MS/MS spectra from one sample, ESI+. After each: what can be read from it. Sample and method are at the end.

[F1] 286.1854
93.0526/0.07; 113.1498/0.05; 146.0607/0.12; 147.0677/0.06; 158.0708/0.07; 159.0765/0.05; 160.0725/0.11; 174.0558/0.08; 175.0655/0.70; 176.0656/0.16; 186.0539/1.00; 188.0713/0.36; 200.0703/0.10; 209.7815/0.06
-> Likely calcium adduct ion: CaC15H29NNa+. (p = 0.79). Retention 432 s.

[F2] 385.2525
102.0107/0.14; 118.9729/0.08 (C2H3N2S2+); 160.9958/0.56; 273.1217/1.00 (C11H21N4S2+); 274.1205/0.09; 275.1188/0.07
-> C19H37N4S2+; most likely C19H36N4S2 as [M+H]+. No structure assigned. (p = 0.71). Retention 432 s.
Structure candidates for C19H36N4S2 [M+H]+, most likely first: 6-(dioctylamino)-1H-1,3,5-triazine-2,4-dithione, CCCCCCCCN(CCCCCCCC)c1nc(=S)[nH]c(=S)[nH]1: 10%; 6-[bis(2-ethylhexyl)amino]-1H-1,3,5-triazine-2,4-dithione, CCCCC(CC)CN(CC(CC)CCCC)c1nc(=S)[nH]c(=S)[nH]1: 6%; other: 84%

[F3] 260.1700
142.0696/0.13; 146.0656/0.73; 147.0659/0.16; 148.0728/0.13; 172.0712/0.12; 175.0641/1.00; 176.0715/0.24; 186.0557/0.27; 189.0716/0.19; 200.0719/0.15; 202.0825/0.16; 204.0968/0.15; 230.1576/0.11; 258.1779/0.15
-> Likely calcium adduct ion: CaC15H26N+. This scan alone may not settle the call. (p = 0.72). Retention 432 s.

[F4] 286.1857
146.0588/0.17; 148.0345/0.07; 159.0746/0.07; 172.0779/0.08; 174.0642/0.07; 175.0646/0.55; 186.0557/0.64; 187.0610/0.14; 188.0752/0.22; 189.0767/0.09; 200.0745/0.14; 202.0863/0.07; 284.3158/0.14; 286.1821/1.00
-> Likely calcium adduct ion: CaC15H29NNa+. (p = 0.79). Retention 422 s.

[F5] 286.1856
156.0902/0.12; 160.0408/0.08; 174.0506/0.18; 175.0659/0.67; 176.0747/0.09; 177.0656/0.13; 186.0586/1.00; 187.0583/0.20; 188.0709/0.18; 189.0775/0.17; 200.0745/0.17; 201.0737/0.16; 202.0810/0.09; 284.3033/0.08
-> Likely calcium adduct ion: CaC15H29NNa+. (p = 0.79). Retention 420 s.

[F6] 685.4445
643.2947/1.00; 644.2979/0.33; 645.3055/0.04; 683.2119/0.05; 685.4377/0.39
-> Tentative composition C42H63NaO4P+. This ion alone may not settle the call. Much of the strong signal is not assigned to this ion. Retention 420 s.

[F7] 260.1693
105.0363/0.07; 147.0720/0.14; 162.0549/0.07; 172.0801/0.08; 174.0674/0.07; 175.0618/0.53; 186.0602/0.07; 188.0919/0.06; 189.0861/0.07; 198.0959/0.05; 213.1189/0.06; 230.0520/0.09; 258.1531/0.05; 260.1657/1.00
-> Likely calcium adduct ion: CaC15H26N+. This scan alone may not settle the call. (p = 0.68). Retention 424 s.

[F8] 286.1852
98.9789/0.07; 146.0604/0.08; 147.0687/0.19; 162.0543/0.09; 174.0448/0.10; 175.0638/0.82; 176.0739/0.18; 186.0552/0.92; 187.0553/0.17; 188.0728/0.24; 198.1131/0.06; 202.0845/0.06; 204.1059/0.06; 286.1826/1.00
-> Likely calcium adduct ion: CaC15H29NNa+. (p = 0.79). Retention 440 s.

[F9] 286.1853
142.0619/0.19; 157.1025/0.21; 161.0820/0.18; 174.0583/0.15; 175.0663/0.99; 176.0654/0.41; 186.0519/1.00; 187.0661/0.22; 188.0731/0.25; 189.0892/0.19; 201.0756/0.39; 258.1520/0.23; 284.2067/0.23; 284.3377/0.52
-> Likely calcium adduct ion: CaC17H28N+. This scan alone may not settle the call. (p = 0.62). Retention 459 s.

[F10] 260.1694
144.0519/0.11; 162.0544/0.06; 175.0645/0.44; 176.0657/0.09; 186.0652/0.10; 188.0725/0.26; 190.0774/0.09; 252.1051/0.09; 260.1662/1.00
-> Likely calcium adduct ion: CaC15H26N+. This scan alone may not settle the call. (p = 0.73). Retention 453 s.

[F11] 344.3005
102.0976/0.05; 148.1116/0.07 (C10H14N+); 149.1373/0.05; 189.1152/0.07; 231.1549/0.11; 232.1697/0.05 (C15H22NO+); 244.1710/0.06 (C16H22NO+); 245.1850/0.05; 314.2483/0.18 (C21H32NO+ loss of C2H6); 315.2525/0.09; 328.2636/1.00 (C22H34NO+ loss of CH4); 329.2711/0.63; 330.2727/0.08; 342.2448/0.11
-> Tentative composition C23H38NO+. (p = 0.78). Retention 438 s.

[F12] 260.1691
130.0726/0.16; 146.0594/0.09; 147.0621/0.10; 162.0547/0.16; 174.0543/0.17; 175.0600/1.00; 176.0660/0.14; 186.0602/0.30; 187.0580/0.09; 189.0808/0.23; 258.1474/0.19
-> Likely calcium adduct ion: CaC15H26N+. This scan alone may not settle the call. (p = 0.70). Retention 447 s.

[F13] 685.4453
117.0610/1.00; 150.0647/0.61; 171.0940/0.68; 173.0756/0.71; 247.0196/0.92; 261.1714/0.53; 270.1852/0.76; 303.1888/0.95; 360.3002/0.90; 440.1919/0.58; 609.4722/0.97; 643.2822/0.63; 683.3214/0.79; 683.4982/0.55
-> Tentative composition C42H63NaO4P+. This ion alone may not settle the call. Retention 428 s.

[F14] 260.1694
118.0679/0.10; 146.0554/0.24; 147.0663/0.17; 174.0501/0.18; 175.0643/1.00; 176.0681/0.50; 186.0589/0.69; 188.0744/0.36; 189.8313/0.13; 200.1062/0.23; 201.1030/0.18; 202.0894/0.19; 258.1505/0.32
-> Likely calcium adduct ion: CaC15H26N+. This scan alone may not settle the call. (p = 0.74). Retention 426 s.

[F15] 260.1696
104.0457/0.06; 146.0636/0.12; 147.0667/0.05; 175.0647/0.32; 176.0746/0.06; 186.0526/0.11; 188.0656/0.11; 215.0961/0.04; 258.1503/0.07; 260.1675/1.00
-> Likely calcium adduct ion: CaC15H26N+. This scan alone may not settle the call. (p = 0.71). Retention 418 s.

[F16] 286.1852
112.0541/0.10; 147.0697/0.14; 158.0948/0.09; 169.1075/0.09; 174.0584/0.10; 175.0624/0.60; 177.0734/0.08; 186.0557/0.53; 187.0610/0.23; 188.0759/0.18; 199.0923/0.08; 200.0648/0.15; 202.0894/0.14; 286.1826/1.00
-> Likely calcium adduct ion: CaC17H28N+. (p = 0.60). Retention 443 s.

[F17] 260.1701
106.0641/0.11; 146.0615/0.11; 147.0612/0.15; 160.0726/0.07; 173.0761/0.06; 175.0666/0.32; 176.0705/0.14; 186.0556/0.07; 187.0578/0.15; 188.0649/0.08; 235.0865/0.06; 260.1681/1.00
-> Likely calcium adduct ion: CaC15H26N+. This scan alone may not settle the call. (p = 0.68). Retention 444 s.

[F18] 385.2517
102.0115/0.23; 118.9728/0.11 (C2H3N2S2+); 160.9952/0.70; 161.9987/0.04; 162.9905/0.05; 231.0988/0.04; 273.1224/1.00 (C11H21N4S2+); 274.1240/0.16; 275.1198/0.06
-> C19H37N4S2+; most likely C19H36N4S2 as [M+H]+. No structure assigned. (p = 0.71). Retention 428 s.
Structure candidates for C19H36N4S2 [M+H]+, most likely first: 6-(dioctylamino)-1H-1,3,5-triazine-2,4-dithione, CCCCCCCCN(CCCCCCCC)c1nc(=S)[nH]c(=S)[nH]1: 10%; 6-[bis(2-ethylhexyl)amino]-1H-1,3,5-triazine-2,4-dithione, CCCCC(CC)CN(CC(CC)CCCC)c1nc(=S)[nH]c(=S)[nH]1: 6%; other: 84%

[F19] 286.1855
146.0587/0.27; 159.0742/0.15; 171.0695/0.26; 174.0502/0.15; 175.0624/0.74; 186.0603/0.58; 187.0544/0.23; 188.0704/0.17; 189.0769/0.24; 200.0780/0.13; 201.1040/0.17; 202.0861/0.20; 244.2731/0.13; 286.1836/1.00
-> Likely calcium adduct ion: CaC17H28N+. This scan alone may not settle the call. (p = 0.64). Retention 451 s.

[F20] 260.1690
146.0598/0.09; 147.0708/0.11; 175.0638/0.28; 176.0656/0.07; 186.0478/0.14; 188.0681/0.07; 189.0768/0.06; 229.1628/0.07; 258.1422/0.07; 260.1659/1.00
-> Likely calcium adduct ion: CaC15H26N+. This scan alone may not settle the call. (p = 0.69). Retention 515 s.

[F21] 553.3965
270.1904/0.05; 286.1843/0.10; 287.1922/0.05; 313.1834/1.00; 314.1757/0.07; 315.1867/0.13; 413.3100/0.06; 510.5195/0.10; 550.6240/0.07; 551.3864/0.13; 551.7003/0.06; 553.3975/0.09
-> Tentative composition C30H58NaO5S+. This scan alone may not settle the call. (p = 0.69). Retention 461 s.
Structure candidates for C30H58O5S [M+Na]+, most likely first: Didodecyl 3,3'-sulphinylbispropionate, CCCCCCCCCCCCOC(=O)CC[S+]([O-])CCC(=O)OCCCCCCCCCCCC: 24%; other: 76%

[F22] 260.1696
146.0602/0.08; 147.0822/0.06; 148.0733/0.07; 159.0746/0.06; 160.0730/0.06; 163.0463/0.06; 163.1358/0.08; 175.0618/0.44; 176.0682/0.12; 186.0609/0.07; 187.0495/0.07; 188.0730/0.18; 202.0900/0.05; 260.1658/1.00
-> Likely calcium adduct ion: CaC15H26N+. This scan alone may not settle the call. (p = 0.69). Retention 422 s.

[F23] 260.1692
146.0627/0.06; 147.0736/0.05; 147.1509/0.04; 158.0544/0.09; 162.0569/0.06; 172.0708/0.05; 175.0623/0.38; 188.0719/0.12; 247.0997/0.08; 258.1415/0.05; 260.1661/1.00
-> Likely calcium adduct ion: CaC15H26N+. This scan alone may not settle the call. (p = 0.74). Retention 505 s.

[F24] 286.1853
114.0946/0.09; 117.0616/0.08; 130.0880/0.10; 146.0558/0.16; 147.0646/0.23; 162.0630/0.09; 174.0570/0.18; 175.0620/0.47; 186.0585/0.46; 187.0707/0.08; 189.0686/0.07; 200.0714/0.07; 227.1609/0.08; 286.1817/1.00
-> Likely calcium adduct ion: CaC15H29NNa+. This scan alone may not settle the call. (p = 0.77). Retention 418 s.

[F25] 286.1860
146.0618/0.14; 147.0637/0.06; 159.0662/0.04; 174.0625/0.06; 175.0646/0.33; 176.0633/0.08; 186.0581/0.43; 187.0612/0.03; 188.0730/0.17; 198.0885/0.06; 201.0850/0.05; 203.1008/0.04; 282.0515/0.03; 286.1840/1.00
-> Likely calcium adduct ion: CaC17H28N+. (p = 0.81). Retention 430 s.

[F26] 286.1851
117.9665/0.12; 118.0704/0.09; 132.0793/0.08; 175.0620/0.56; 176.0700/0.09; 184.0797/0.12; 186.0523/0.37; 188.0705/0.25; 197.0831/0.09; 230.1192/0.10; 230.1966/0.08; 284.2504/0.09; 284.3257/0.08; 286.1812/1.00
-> Likely calcium adduct ion: CaC15H29NNa+. This scan alone may not settle the call. (p = 0.77). Retention 513 s.

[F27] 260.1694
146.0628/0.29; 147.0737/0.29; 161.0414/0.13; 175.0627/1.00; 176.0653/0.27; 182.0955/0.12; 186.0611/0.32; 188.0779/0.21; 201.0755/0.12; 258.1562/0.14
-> Likely calcium adduct ion: CaC15H26N+. This scan alone may not settle the call. (p = 0.73). Retention 507 s.

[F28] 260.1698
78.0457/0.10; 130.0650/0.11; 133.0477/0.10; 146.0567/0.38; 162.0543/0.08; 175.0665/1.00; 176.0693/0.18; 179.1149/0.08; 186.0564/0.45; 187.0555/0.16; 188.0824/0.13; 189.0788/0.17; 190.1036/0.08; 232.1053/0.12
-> Likely calcium adduct ion: CaC15H26N+. This scan alone may not settle the call. (p = 0.71). Retention 434 s.

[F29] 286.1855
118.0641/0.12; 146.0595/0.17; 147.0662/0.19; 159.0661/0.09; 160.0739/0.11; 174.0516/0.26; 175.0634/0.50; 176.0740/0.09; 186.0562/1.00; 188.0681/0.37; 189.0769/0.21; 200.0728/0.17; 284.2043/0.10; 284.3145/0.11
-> Likely calcium adduct ion: CaC15H29NNa+. (p = 0.79). Retention 438 s.

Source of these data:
Source: Pseudomonas aeruginosa
Instrument: microTOF LC
Extract: ethyl acetate/methanol
Genotype: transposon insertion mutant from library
Strain: PA14
Dataset: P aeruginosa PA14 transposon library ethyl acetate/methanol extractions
